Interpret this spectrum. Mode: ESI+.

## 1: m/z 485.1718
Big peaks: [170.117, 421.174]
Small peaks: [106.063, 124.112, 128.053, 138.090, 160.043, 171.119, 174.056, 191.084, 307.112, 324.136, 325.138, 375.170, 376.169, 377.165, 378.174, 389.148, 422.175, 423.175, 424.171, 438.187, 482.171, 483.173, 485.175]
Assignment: Best ion formula, uncertain: C19H34ClN2O8S+. Likely class: Carboxylic acids and derivatives. tR 2.8 min.
Peak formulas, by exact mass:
  423.175: C19H32ClO8+ (H2N2S lost)
  377.165: C17H30ClN2O3S+
  376.169: C18H31ClNO3S+
  324.136: C17H23ClNO3+
  170.117: C9H16NO2+
  138.090: C8H12NO+
  124.112: C8H14N+
Ranked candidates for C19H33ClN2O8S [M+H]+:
  CCCC1CC(C(=O)NC(C(C)Cl)C2OC(S(C)=O)C(O)C(O)C2O)N(CC(=O)O)C1 (in silico): 0.15
  something else: 0.85

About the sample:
Species: Homo sapiens
MS platform: maXis
Study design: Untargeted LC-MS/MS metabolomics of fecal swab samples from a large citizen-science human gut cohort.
Clinical group: unhealthy (not otherwise specified)
Material: feces
Extract: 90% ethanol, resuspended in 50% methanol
Project: AmericanGut3K dataset
Tags: Fecal
